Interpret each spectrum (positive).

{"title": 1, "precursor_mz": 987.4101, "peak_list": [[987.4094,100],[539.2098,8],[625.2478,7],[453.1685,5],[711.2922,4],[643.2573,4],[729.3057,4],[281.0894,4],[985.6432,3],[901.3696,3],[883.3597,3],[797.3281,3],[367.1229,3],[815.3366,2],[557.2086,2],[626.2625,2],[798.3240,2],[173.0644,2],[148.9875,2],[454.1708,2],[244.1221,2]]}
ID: Ion C44H68NaO23+, likely [M+Na]+ of C44H68O23; structure open. This scan alone may not settle the call. Observed at 292 s.
Possible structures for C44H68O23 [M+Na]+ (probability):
CC(O)CC(=O)OC(C)CC(=O)OC(C)CC(=O)OC(C)CC(=O)OC(C)CC(=O)OC(C)CC(=O)OC(C)CC(=O)OC(C)CC(=O)OC(C)CC(=O)OC(C)CC(=O)OC(C)CC(=O)O (in silico), p=11%
other, p=89%

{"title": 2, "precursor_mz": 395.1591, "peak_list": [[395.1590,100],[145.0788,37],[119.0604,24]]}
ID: Ion formula probably C20H24N2NaO5+. This scan alone may not settle the call. Observed at 343 s.

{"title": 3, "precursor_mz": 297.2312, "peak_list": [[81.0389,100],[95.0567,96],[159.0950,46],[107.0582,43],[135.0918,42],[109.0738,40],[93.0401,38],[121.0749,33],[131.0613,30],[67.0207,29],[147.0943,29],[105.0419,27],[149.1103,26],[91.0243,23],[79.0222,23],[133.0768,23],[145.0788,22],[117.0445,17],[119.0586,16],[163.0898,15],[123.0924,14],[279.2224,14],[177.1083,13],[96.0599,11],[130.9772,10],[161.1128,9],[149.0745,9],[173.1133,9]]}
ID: Fragments with one fitting formula: 135.0918 C8H11N2+, 117.0445 C7H5N2+. Observed at 261 s.

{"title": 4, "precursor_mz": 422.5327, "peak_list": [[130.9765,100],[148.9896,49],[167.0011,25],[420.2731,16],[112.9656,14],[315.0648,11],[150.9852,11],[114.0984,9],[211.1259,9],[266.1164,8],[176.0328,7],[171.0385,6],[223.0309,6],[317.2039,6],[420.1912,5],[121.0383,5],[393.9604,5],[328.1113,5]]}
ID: Likely inorganic or metal-containing ion. Observed at 295 s.

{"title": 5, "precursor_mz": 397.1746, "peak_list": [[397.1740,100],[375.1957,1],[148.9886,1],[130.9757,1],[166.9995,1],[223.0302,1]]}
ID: Ion formula probably C20H26N2NaO5+. This scan alone may not settle the call. Observed at 276 s.

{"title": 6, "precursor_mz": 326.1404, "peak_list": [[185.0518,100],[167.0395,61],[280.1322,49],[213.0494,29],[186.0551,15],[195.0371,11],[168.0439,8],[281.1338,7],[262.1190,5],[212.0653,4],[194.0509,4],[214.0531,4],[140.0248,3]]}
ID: Ion formula probably C19H20NO4+. Much of the strong signal is not assigned to this ion. Observed at 280 s.

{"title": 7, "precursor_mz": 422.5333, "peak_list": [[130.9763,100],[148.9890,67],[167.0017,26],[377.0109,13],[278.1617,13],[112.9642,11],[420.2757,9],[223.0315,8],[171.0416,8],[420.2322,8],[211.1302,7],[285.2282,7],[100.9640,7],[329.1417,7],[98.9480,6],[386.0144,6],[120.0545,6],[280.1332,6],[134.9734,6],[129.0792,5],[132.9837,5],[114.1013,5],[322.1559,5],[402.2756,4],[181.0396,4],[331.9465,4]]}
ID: Likely inorganic or metal-containing ion. Observed at 267 s.

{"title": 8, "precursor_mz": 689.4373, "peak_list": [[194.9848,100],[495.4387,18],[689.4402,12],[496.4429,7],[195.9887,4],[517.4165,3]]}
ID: Ion formula probably C34H67NaO10P+. Observed at 369 s.

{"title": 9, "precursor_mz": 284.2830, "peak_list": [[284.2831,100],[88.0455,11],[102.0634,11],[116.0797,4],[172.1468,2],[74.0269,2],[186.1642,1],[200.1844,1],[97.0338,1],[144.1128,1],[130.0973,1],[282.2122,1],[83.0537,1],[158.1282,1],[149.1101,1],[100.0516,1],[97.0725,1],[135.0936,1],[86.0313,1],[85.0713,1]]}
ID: No annotation. Observed at 380 s.

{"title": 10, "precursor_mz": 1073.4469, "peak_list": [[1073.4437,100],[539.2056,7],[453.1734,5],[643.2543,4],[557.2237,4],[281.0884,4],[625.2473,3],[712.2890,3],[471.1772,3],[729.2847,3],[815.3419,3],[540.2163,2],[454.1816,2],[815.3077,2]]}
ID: Ion formula probably C48H74NaO25+. This scan alone may not settle the call. Observed at 300 s.

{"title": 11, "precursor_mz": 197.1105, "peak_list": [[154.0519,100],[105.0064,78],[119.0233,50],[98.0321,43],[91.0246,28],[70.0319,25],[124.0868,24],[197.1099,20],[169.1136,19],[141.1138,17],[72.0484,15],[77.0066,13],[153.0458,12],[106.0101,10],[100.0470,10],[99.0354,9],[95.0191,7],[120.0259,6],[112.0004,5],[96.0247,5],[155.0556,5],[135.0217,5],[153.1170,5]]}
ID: No confident match or formula. Observed at 286 s.

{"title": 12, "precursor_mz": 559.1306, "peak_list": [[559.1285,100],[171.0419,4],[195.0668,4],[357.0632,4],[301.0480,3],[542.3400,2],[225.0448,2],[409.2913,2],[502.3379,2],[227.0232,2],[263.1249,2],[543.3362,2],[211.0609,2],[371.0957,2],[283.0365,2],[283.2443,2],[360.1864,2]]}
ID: Ion formula probably C26H25ClN6NaO3S+. This scan alone may not settle the call. Observed at 374 s.
Possible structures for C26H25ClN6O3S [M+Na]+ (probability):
N#CCCN(C1CCCC1)S(=O)(=O)c1ccc(Nc2ncc3c(n2)-c2ccc(Cl)cc2NC(=O)C3)cc1, p=8%
[C-]#[N+]CCN(C1CCCC1)S(=O)(=O)c1ccc(Nc2ncc3c(n2)-c2ccc(Cl)cc2NC(=O)C3)cc1, p=3%
other, p=89%

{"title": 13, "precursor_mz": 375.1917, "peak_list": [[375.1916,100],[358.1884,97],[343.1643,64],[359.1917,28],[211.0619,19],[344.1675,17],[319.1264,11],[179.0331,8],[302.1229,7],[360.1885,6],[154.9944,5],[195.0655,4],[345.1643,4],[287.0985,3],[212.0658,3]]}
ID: Precursor loses CH4O to 343.1643. Ion formula probably C20H27N2O5+. Another ion of the same compound would help confirm this. Observed at 275 s.

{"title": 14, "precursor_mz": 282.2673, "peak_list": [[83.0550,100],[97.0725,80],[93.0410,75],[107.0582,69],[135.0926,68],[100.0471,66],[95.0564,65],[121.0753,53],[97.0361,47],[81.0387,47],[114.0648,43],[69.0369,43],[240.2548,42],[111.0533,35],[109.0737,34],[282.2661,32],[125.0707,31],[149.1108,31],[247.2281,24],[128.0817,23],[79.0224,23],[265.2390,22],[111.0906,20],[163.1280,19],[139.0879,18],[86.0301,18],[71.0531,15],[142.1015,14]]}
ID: No confident match or formula. Observed at 362 s.

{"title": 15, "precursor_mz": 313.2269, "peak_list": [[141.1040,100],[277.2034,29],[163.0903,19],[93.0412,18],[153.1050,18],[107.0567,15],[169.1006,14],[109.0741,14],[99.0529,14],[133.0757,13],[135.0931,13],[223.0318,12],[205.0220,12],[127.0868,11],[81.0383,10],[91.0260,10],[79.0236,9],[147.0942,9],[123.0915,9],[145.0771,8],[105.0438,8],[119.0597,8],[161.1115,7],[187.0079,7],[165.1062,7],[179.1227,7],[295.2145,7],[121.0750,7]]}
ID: Fragments with one fitting formula: 133.0757 C8H9N2+, 127.0868 C6H11N2O+, 123.0915 C7H11N2+. Observed at 247 s.

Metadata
Organism listed for the study: Skin microbe isolates
Instrument: impact HD
Material: culture extract of skin isolate
Medium: TSB
Setting: human skin isolate
Extract: SPE HLB, 100% MeOH elution
Study: Human Skin Microbiome Isolates
